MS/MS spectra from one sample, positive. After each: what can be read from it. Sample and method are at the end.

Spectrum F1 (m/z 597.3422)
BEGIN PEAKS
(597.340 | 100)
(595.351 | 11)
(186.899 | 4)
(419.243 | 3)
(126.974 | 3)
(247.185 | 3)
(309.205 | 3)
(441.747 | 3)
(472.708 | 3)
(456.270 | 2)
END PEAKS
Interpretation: Tentative composition C30H54KO9+. This ion alone may not settle the call. RT 12.1 min.

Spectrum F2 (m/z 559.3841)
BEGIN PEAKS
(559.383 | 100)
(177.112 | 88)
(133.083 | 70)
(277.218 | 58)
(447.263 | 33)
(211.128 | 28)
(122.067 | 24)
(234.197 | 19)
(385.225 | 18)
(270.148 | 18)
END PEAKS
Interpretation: Tentative composition C30H55O9+. This scan alone may not settle the call. RT 12.2 min.

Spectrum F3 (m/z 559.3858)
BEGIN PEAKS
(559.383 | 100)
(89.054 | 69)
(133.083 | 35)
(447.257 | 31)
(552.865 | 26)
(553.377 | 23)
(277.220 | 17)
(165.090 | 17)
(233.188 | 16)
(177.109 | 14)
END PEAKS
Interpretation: Tentative composition C30H55O9+. This scan alone may not settle the call. Some main peaks are unassigned, so the spectrum may be mixed. RT 12.2 min.

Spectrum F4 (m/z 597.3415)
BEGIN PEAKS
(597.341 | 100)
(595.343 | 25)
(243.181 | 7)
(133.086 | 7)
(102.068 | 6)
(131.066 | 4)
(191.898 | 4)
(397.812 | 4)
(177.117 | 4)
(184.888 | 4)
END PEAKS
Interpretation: Composition C30H54KO9+; not identified further. This ion alone may not settle the call. RT 12.2 min.

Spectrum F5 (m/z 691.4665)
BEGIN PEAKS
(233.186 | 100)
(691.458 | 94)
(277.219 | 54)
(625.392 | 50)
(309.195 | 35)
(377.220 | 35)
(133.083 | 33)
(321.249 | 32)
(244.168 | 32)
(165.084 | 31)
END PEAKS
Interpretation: Tentative composition C36H67O12+. This scan alone may not settle the call. Some main peaks are unassigned, so the spectrum may be mixed. RT 12.2 min.

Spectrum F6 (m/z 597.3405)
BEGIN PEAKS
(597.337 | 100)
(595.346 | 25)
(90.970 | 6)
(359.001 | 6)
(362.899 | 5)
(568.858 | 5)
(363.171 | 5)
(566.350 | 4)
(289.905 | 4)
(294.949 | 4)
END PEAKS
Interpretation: Composition C30H54KO9+; not identified further. This ion alone may not settle the call. RT 12.2 min.

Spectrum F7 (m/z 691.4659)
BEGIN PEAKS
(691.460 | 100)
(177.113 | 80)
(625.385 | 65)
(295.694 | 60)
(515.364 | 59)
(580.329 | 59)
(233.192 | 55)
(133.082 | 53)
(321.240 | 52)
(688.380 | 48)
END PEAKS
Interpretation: Tentative composition C36H67O12+. This scan alone may not settle the call. Some main peaks are unassigned, so the spectrum may be mixed. RT 12.2 min.

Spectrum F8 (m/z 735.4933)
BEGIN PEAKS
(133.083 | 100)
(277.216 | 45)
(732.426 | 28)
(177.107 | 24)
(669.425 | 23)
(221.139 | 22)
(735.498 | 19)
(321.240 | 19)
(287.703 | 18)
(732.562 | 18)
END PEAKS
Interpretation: Tentative composition C38H71O13+. This scan alone may not settle the call. Some main peaks are unassigned, so the spectrum may be mixed. RT 12.2 min.

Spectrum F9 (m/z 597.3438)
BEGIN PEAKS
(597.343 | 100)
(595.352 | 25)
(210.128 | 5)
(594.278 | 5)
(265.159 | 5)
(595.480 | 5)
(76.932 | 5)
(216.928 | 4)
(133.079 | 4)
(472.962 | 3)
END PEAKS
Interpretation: Tentative composition C30H54KO9+. This ion alone may not settle the call. RT 12.2 min.

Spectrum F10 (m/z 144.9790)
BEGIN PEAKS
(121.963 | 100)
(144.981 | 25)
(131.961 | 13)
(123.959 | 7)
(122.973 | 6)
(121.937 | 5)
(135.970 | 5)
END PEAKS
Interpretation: Reads as inorganic or metal-containing ion. This scan alone may not settle the call. RT 12.3 min.

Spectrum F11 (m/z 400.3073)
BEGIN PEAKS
(271.155 | 100) [C14H23O5+]
(383.279 | 48) [C22H39O5+ (loss of NH3)]
(272.156 | 11)
(89.056 | 11)
(121.059 | 11)
(384.277 | 11)
(400.313 | 10)
(133.085 | 10)
(233.192 | 6)
(165.090 | 5) [C10H13O2+]
END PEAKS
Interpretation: Composition C22H42NO5+; not identified further. This scan alone may not settle the call. RT 12.3 min.

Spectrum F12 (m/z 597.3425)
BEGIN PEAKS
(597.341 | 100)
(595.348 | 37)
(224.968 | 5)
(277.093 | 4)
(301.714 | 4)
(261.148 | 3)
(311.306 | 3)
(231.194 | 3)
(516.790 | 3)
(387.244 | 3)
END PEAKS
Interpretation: Composition C30H54KO9+; not identified further. This ion alone may not settle the call. RT 12.3 min.

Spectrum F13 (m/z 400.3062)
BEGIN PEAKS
(271.154 | 100) [C14H23O5+]
(383.280 | 37) [C22H39O5+ (loss of NH3)]
(121.062 | 14)
(272.155 | 12)
(165.086 | 11)
(384.283 | 9)
(233.193 | 6)
(89.057 | 6)
END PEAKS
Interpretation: Tentatively Triton X-45(n=4), CC(C)(C)CC(C)(C)c1ccc(OCCOCCOCCOCCO)cc1 (C22H38O5, [M+NH4]+). This scan alone may not settle the call. RT 12.3 min.
Chance of each structure for C22H38O5 [M+NH4]+: Triton X-45(n=4), CC(C)(C)CC(C)(C)c1ccc(OCCOCCOCCOCCO)cc1, p=52%; none of these, p=48%

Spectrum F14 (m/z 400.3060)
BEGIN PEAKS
(271.153 | 100) [C14H23O5+]
(383.278 | 65) [C22H39O5+ (loss of NH3)]
(121.060 | 15)
(165.090 | 14) [C10H13O2+]
(89.055 | 12)
(400.309 | 11)
(272.162 | 10)
(384.292 | 8)
(133.080 | 7)
(209.116 | 6) [C12H17O3+]
END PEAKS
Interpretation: Tentatively Triton X-45(n=4), CC(C)(C)CC(C)(C)c1ccc(OCCOCCOCCOCCO)cc1 (C22H38O5, [M+NH4]+). RT 12.3 min.
Chance of each structure for C22H38O5 [M+NH4]+: Triton X-45(n=4), CC(C)(C)CC(C)(C)c1ccc(OCCOCCOCCOCCO)cc1, p=65%; CCCCCC(C)(C)c1ccc(OCCOCCOCCOCCO)cc1, p=3%; none of these, p=32%

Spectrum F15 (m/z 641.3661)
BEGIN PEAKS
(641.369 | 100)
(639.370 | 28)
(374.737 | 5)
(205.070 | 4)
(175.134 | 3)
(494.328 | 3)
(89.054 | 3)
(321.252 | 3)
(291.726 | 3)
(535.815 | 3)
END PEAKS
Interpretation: Composition C32H58KO10+; not identified further. This ion alone may not settle the call. RT 12.3 min.

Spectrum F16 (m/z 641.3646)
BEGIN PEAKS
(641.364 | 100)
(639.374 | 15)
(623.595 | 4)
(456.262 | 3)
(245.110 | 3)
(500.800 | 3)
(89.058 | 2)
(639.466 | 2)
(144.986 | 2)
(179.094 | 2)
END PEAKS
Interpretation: Composition C32H58KO10+; not identified further. This ion alone may not settle the call. RT 12.4 min.

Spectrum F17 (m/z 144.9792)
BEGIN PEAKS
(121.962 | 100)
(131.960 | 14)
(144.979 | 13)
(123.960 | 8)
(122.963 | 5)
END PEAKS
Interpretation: Reads as inorganic or metal-containing ion. This scan alone may not settle the call. RT 12.4 min.

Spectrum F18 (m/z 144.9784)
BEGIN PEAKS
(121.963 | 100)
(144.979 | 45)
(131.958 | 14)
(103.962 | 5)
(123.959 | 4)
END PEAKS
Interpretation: Reads as inorganic or metal-containing ion. RT 12.4 min.

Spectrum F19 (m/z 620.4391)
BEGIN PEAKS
(620.439 | 100) [precursor]
(603.412 | 28) [C32H59O10+ (loss of NH3)]
(604.415 | 11)
(233.190 | 9)
(277.217 | 8) [C18H29O2+]
(133.083 | 7)
(89.055 | 5)
(177.110 | 4)
(121.062 | 3)
(491.286 | 3) [C24H43O10+]
END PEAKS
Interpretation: Tentatively Igepal CA, CC(C)(C)CC(C)(C)c1ccc(OCCOCCOCCOCCOCCOCCOCCOCCOCCO)cc1 (C32H58O10, [M+NH4]+). RT 12.4 min.
Chance of each structure for C32H58O10 [M+NH4]+: Igepal CA, CC(C)(C)CC(C)(C)c1ccc(OCCOCCOCCOCCOCCOCCOCCOCCOCCO)cc1, p=60%; CCCCCCCCc1ccc(OCCOCCOCCOCCOCCOCCOCCOCCOCCO)cc1, p=13%; none of these, p=27%

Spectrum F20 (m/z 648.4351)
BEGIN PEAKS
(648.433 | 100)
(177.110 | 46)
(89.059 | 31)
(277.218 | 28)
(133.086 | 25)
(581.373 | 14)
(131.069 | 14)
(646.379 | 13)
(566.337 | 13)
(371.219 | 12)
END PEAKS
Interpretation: Tentative composition C34H63O11+. What was isolated is the M+1 isotope of that ion. RT 12.4 min.

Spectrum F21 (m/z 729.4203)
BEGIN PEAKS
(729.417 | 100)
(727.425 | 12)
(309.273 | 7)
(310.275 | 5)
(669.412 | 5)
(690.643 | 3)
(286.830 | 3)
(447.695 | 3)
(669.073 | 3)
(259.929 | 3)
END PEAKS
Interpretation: Composition C36H66KO12+; not identified further. This ion alone may not settle the call. RT 12.5 min.

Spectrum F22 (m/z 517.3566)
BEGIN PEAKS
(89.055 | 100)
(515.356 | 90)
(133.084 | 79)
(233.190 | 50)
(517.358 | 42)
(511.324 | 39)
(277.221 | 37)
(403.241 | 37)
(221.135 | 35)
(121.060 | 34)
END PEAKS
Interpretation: Tentative composition C31H49O6+. This scan alone may not settle the call. Some main peaks are unassigned, so the spectrum may be mixed. RT 12.5 min.

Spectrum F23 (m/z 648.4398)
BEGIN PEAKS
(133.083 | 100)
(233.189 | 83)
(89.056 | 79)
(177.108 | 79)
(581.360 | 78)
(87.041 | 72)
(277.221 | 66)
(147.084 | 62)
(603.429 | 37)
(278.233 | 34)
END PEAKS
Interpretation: Tentative composition C34H63O11+. What was isolated is the M+1 isotope of that ion. RT 12.5 min.

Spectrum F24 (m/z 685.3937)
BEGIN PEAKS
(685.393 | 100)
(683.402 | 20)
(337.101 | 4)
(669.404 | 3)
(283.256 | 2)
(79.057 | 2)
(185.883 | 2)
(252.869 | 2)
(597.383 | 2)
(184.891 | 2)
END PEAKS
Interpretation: Tentative composition C34H62KO11+. This ion alone may not settle the call. RT 12.5 min.

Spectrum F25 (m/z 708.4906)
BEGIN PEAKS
(708.491 | 100) [precursor]
(691.464 | 15) [C36H67O12+ (loss of NH3)]
(233.189 | 12)
(277.216 | 11) [C18H29O2+]
(133.083 | 8)
(692.471 | 7)
(89.056 | 7)
(177.113 | 3)
(121.061 | 3)
(278.220 | 2)
END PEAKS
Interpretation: Tentatively Octoxynol-11, CC(C)(C)CC(C)(C)c1ccc(OCCOCCOCCOCCOCCOCCOCCOCCOCCOCCOCCO)cc1 (C36H66O12, [M+NH4]+). RT 12.5 min.
Chance of each structure for C36H66O12 [M+NH4]+: Octoxynol-11, CC(C)(C)CC(C)(C)c1ccc(OCCOCCOCCOCCOCCOCCOCCOCCOCCOCCOCCO)cc1, p=51%; CCCCCCCCc1ccc(OCCOCCOCCOCCOCCOCCOCCOCCOCCOCCOCCO)cc1, p=11%; none of these, p=38%

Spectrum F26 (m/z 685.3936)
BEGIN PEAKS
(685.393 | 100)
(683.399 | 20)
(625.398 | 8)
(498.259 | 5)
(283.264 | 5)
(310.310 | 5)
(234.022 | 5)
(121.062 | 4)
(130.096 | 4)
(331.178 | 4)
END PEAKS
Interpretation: Tentative composition C34H62KO11+. This ion alone may not settle the call. RT 12.5 min.

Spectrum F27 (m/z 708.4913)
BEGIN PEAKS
(708.491 | 100) [precursor]
(233.190 | 19)
(691.462 | 15) [C36H67O12+ (loss of NH3)]
(277.217 | 13) [C18H29O2+]
(133.084 | 11)
(89.055 | 10)
(121.063 | 8)
(692.473 | 7)
(177.111 | 4)
(278.223 | 4)
END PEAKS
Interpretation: Tentatively Octoxynol-11, CC(C)(C)CC(C)(C)c1ccc(OCCOCCOCCOCCOCCOCCOCCOCCOCCOCCOCCO)cc1 (C36H66O12, [M+NH4]+). RT 12.5 min.
Chance of each structure for C36H66O12 [M+NH4]+: Octoxynol-11, CC(C)(C)CC(C)(C)c1ccc(OCCOCCOCCOCCOCCOCCOCCOCCOCCOCCOCCO)cc1, p=51%; CCCCCCCCc1ccc(OCCOCCOCCOCCOCCOCCOCCOCCOCCOCCOCCO)cc1, p=11%; none of these, p=38%

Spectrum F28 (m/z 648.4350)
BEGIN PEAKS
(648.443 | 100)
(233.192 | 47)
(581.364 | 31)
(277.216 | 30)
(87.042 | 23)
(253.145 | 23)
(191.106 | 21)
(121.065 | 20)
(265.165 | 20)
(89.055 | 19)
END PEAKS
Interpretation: Tentative composition C34H63O11+. What was isolated is the M+1 isotope of that ion. RT 12.5 min.

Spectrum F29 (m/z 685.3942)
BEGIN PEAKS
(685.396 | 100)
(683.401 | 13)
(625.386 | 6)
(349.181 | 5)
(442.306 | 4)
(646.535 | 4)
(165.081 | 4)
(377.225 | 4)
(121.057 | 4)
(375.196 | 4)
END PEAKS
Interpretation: Tentative composition C34H62KO11+. This ion alone may not settle the call. RT 12.6 min.

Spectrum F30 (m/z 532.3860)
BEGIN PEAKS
(532.385 | 100) [precursor]
(515.360 | 72) [C28H51O8+ (loss of NH3)]
(516.363 | 23)
(133.083 | 14)
(277.217 | 14) [C18H29O2+]
(403.236 | 14)
(233.190 | 13)
(89.055 | 9)
(121.061 | 8)
(165.088 | 7)
END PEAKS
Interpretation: Likely CC(C)(C)CC(C)(C)c1ccc(OCCOCCOCCOCCOCCOCCOCCO)cc1 (C28H50O8, [M+NH4]+). Class: Benzene and substituted derivatives. RT 12.6 min.
Chance of each structure for C28H50O8 [M+NH4]+: CC(C)(C)CC(C)(C)c1ccc(OCCOCCOCCOCCOCCOCCOCCO)cc1, p=76%; CCCCCC(C)(C)c1ccc(OCCOCCOCCOCCOCCOCCOCCO)cc1, p=4%; none of these, p=20%

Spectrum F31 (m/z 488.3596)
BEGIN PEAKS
(471.333 | 100) [C26H47O7+ (loss of NH3)]
(488.359 | 83) [precursor]
(359.208 | 45) [C18H31O7+]
(472.335 | 25)
(277.217 | 18)
(233.188 | 17)
(133.083 | 15)
(89.056 | 11)
(165.089 | 11)
(121.061 | 10)
END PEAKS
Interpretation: Likely CC(C)(C)CC(C)(C)c1ccc(OCCOCCOCCOCCOCCOCCO)cc1 (C26H46O7, [M+NH4]+). Class: Benzene and substituted derivatives. RT 12.6 min.
Chance of each structure for C26H46O7 [M+NH4]+: CC(C)(C)CC(C)(C)c1ccc(OCCOCCOCCOCCOCCOCCO)cc1, p=77%; none of these, p=23%

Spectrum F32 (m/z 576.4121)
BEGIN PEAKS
(576.412 | 100) [precursor]
(559.386 | 40) [C30H55O9+ (loss of NH3)]
(560.390 | 15)
(133.082 | 9)
(233.189 | 9)
(277.217 | 8) [C18H29O2+]
(89.056 | 6)
(447.260 | 5) [C22H39O9+]
(177.111 | 4)
(121.061 | 3)
END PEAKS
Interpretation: Likely Anapoe-X-114, CC(C)(C)CC(C)(C)c1ccc(OCCOCCOCCOCCOCCOCCOCCOCCO)cc1 (C30H54O9, [M+NH4]+). RT 12.6 min.
Chance of each structure for C30H54O9 [M+NH4]+: Anapoe-X-114, CC(C)(C)CC(C)(C)c1ccc(OCCOCCOCCOCCOCCOCCOCCOCCO)cc1, p=75%; CCCCCCCCc1ccc(OCCOCCOCCOCCOCCOCCOCCOCCO)cc1, p=4%; none of these, p=21%

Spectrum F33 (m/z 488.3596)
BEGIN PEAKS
(471.334 | 100) [C26H47O7+ (loss of NH3)]
(488.359 | 70) [precursor]
(359.208 | 45) [C18H31O7+]
(472.337 | 27)
(233.191 | 17)
(277.215 | 17)
(133.083 | 16)
(121.062 | 12)
(89.055 | 10)
(165.090 | 9) [C10H13O2+]
END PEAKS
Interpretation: Likely CC(C)(C)CC(C)(C)c1ccc(OCCOCCOCCOCCOCCOCCO)cc1 (C26H46O7, [M+NH4]+). Class: Benzene and substituted derivatives. RT 12.6 min.
Chance of each structure for C26H46O7 [M+NH4]+: CC(C)(C)CC(C)(C)c1ccc(OCCOCCOCCOCCOCCOCCO)cc1, p=76%; none of these, p=24%

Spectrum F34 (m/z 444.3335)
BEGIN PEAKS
(427.307 | 100) [C24H43O6+ (loss of NH3)]
(315.181 | 70) [C16H27O6+]
(444.335 | 31) [precursor]
(133.082 | 15)
(428.310 | 14)
(121.062 | 12)
(316.182 | 10)
(165.090 | 10) [C10H13O2+]
(89.056 | 10)
(209.115 | 8) [C12H17O3+]
END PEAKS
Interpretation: Likely CC(C)(C)CC(C)(C)c1ccc(OCCOCCOCCOCCOCCO)cc1 (C24H42O6, [M+NH4]+). RT 12.6 min.
Chance of each structure for C24H42O6 [M+NH4]+: CC(C)(C)CC(C)(C)c1ccc(OCCOCCOCCOCCOCCO)cc1, p=74%; CCCCCC(C)(C)c1ccc(OCCOCCOCCOCCOCCO)cc1, p=5%; none of these, p=21%

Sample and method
Source: Citrus sinensis
Instrument: maXis 4G
Extract: ethanol (100%)
Material: leaf
Study: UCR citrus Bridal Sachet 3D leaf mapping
